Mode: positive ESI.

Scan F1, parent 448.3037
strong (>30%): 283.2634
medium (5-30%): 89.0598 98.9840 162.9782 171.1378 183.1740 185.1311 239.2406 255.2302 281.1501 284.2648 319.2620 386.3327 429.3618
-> Composition C26H42NO5+; not identified further. This scan alone may not settle the call. (p = 0.91). Observed at 7.4 min.
Peaks: 171.1378 C10H19O2+; 183.1740 C12H23O+; 185.1311 C14H17+; 255.2302 C16H31O2+; 283.2634 C18H35O2+; 319.2620 C21H35O2+

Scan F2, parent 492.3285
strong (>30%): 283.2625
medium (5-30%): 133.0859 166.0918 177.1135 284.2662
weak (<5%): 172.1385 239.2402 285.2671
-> Best ion formula, uncertain: C28H46NO6+. This scan alone may not settle the call. (p = 0.78). Observed at 7.4 min.
Peaks: 283.2625 C18H35O2+

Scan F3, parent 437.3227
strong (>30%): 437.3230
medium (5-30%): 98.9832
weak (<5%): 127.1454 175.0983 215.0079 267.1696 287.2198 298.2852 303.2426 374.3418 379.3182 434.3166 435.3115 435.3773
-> Best ion formula, uncertain: C24H46NaO5+. This ion alone may not settle the call. (p = 0.63). Observed at 7.7 min.
Peaks: 287.2198 C16H31O4+; 437.3230 C24H46NaO5+ (precursor)

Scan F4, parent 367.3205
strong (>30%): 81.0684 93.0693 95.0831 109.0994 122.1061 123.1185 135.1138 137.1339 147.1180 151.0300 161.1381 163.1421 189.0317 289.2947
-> Composition C23H43O3+; not identified further. Observed at 7.7 min.

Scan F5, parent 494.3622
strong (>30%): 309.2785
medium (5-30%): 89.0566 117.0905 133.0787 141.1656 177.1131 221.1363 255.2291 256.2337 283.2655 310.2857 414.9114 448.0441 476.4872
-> Unknown. Observed at 7.4 min.

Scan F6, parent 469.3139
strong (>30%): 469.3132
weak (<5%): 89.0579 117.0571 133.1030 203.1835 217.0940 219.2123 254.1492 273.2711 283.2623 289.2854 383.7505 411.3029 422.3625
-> Best ion formula, uncertain: C24H46NaO7+. This ion alone may not settle the call. Observed at 7.6 min.

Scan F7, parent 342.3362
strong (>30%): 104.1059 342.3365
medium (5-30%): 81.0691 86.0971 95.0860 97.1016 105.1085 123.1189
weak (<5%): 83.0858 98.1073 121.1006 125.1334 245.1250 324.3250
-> Likely formula C21H43NO2 ([M+H]+, ion C21H44NO2+). (p = 0.81). Observed at 7.3 min.
Peaks: 81.0691 C6H9+; 83.0858 C6H11+; 86.0971 C5H12N+; 95.0860 C7H11+; 97.1016 C7H13+; 104.1059 C5H14NO+; 121.1006 C9H13+; 324.3250 C21H42NO+ loss of H2O; 342.3365 C21H44NO2+ (precursor)
Ranked candidates for C21H43NO2 [M+H]+: N-[(2R)-1-hydroxy-3-methylbutan-2-yl]hexadecanamide, CCCCCCCCCCCCCCCC(=O)NC(CO)C(C)C, p=37%; N-(1-hydroxypentan-2-yl)-14-methylpentadecanamide, CCCC(CO)NC(=O)CCCCCCCCCCCCC(C)C, p=4%; other, p=59%

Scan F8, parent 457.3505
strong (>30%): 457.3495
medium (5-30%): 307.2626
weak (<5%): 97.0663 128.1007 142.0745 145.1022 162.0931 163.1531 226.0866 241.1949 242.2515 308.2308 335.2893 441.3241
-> Best ion formula, uncertain: C26H49O6+. This scan alone may not settle the call. Observed at 7.3 min.

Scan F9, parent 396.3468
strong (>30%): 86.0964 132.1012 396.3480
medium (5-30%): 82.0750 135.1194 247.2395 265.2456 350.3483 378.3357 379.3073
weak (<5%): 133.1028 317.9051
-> Tentatively the lipid FA 18:1 amide of leucine (C24H45NO3, [M+H]+). This scan alone may not settle the call. (p = 0.54). Observed at 7.7 min.
Peaks: 86.0964 C5H12N+; 132.1012 C6H14NO2+; 378.3357 C24H44NO2+ loss of H2O; 396.3480 C24H46NO3+ (precursor)

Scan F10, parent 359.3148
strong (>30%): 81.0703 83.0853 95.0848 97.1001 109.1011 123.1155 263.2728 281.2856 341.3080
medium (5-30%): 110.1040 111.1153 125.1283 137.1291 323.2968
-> Composition C21H43O4+; not identified further. This scan alone may not settle the call. (p = 0.98). Observed at 7.5 min.
Peaks: 81.0703 C6H9+; 83.0853 C6H11+; 95.0848 C7H11+; 97.1001 C7H13+; 109.1011 C8H13+; 263.2728 C19H35+ loss of C2H8O4

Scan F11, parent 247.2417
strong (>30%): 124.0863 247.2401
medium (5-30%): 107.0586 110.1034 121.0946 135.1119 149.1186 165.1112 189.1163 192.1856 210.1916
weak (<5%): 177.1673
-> Best ion formula, uncertain: C18H31+. This scan alone may not settle the call. Some main peaks are unassigned, so the spectrum may be mixed. Observed at 7.7 min.

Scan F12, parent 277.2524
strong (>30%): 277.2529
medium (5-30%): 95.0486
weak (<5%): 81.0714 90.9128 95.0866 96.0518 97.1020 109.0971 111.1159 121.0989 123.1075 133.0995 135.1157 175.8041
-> Composition C19H33O+; not identified further. This scan alone may not settle the call. (p = 0.91). Observed at 7.4 min.
Peaks: 95.0486 C6H7O+; 97.1020 C7H13+; 111.1159 C8H15+; 135.1157 C10H15+; 277.2529 C19H33O+ (precursor)
Ranked candidates for C19H32O [M+H]+: 10-methyldodecoxybenzene, CCC(C)CCCCCCCCCOc1ccccc1, p=12%; 1-decoxy-4-propan-2-ylbenzene, CCCCCCCCCCOc1ccc(C(C)C)cc1, p=3%; other, p=85%

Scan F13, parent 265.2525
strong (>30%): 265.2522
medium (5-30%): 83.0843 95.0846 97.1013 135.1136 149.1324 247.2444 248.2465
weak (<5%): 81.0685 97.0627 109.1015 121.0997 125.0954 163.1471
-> Composition C18H33O+; not identified further. This scan alone may not settle the call. Observed at 7.7 min.

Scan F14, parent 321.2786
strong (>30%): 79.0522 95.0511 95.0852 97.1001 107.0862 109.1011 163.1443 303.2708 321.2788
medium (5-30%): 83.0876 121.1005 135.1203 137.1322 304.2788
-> Composition C21H37O2+; not identified further. Observed at 7.3 min.

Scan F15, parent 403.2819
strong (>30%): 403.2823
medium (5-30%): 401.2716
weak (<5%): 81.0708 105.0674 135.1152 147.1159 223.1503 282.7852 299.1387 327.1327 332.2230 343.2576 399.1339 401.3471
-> Best ion formula, uncertain: C23H40NaO4+. This ion alone may not settle the call. Observed at 7.3 min.

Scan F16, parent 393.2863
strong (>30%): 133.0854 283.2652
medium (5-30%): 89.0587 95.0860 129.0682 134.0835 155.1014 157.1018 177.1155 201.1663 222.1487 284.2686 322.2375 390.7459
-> Best ion formula, uncertain: C20H41O7+. This scan alone may not settle the call. Observed at 7.4 min.

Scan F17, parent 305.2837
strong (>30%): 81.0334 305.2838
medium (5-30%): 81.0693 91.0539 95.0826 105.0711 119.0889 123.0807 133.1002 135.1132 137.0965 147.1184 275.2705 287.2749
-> Best ion formula, uncertain: C21H37O+. This scan alone may not settle the call. (p = 0.87). Observed at 7.8 min.
Peaks: 81.0334 C5H5O+; 81.0693 C6H9+; 91.0539 C7H7+; 123.0807 C8H11O+; 133.1002 C10H13+; 137.0965 C9H13O+; 305.2838 C21H37O+ (precursor)

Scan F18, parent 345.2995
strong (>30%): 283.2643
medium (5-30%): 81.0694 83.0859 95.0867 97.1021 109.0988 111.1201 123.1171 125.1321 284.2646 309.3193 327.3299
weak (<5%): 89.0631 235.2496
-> Tentatively 2-(2-hydroxyethoxy)ethyl hexadecanoate, CCCCCCCCCCCCCCCC(=O)OCCOCCO or a related isomer (C20H40O4, [M+H]+). This scan alone may not settle the call. (p = 0.66). Observed at 7.7 min.
Peaks: 81.0694 C6H9+; 83.0859 C6H11+; 123.1171 C9H15+; 125.1321 C9H17+; 283.2643 C18H35O2+ loss of C2H6O2
Ranked candidates for C20H40O4 [M+H]+: 2-(2-hydroxyethoxy)ethyl hexadecanoate, CCCCCCCCCCCCCCCC(=O)OCCOCCO, p=66%; other, p=34%

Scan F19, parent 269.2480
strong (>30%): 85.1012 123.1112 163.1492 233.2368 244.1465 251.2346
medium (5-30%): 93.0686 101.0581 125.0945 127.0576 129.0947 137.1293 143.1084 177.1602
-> Likely formula C17H32O2 ([M+H]+, ion C17H33O2+). Some main peaks are unassigned, so the spectrum may be mixed. Observed at 7.5 min.

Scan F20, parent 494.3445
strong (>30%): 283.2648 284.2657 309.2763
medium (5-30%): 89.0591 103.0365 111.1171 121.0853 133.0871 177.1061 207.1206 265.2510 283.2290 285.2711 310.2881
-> Best ion formula, uncertain: C28H48NO6+. This scan alone may not settle the call. Observed at 7.5 min.

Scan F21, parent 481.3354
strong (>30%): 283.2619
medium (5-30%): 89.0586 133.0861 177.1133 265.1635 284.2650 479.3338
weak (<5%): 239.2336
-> Small ions: 133.0861 C6H13O3+, 89.0586 C4H9O2+. Often a marker: 133.0861 (polyethylene glycol unit), 89.0586 (polyethylene glycol unit); isomers are possible. Observed at 7.3 min.

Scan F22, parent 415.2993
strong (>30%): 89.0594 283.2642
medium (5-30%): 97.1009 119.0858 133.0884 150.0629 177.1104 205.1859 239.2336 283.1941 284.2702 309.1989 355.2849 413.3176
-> Small ions: 119.0858 C9H11+, 97.1009 C7H13+, 89.0594 C4H9O2+. Often a marker: 89.0594 (polyethylene glycol unit); isomers are possible. Observed at 7.4 min.

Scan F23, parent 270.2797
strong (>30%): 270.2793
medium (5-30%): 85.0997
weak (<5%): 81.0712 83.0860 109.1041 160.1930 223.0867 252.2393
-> Best ion formula, uncertain: C17H36NO+. Observed at 7.7 min.

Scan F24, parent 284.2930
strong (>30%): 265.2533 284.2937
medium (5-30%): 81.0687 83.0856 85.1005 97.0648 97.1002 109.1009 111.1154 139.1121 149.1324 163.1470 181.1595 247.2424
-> Composition C18H38NO+; not identified further. Observed at 7.7 min.

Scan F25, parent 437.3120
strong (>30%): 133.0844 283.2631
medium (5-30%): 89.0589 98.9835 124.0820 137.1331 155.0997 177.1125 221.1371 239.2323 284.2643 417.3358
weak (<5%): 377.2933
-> Best ion formula, uncertain: C22H45O8+. This scan alone may not settle the call. (p = 0.76). Observed at 7.4 min.
Peaks: 89.0589 C4H9O2+; 137.1331 C10H17+; 177.1125 C8H17O4+; 221.1371 C10H21O5+; 283.2631 C18H35O2+

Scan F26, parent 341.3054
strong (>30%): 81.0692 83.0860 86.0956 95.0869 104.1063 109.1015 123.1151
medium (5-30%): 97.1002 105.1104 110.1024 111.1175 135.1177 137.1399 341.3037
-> Small ions: 111.1175 C8H15+, 109.1015 C8H13+, 104.1063 C5H14NO+, 97.1002 C7H13+, 86.0956 C5H12N+, 83.0860 C6H11+, 81.0692 C6H9+. Often a marker: 104.1063 (choline), 86.0956 (leucine or isoleucine immonium); isomers are possible. Observed at 7.4 min.

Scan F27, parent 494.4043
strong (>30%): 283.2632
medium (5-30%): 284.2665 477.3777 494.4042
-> Composition C26H56NO7+; not identified further. Some main peaks are unassigned, so the spectrum may be mixed. Observed at 7.6 min.

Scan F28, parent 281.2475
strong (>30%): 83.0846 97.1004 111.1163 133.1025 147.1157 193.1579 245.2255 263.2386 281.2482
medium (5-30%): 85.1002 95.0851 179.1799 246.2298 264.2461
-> Likely formula C18H32O2 ([M+H]+, ion C18H33O2+). (p = 0.82). Observed at 7.3 min.
Peaks: 83.0846 C6H11+; 85.1002 C6H13+; 95.0851 C7H11+; 97.1004 C7H13+; 111.1163 C8H15+; 147.1157 C11H15+; 179.1799 C13H23+; 193.1579 C13H21O+ loss of C5H12O; 245.2255 C18H29+ loss of 2 H2O; 281.2482 C18H33O2+ (precursor)

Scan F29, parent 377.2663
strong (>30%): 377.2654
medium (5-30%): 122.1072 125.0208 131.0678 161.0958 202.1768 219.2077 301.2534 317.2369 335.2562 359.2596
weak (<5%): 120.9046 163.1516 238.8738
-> Best ion formula, uncertain: C21H38NaO4+. Observed at 7.4 min.

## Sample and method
Species: Homo sapiens
MS platform: maXis impact HD
Study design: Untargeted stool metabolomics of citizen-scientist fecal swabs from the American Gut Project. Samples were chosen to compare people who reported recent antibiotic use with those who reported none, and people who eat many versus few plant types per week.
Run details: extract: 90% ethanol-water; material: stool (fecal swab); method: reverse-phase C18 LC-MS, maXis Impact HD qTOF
Data set: American Gut Phase 1 - Metabolomics
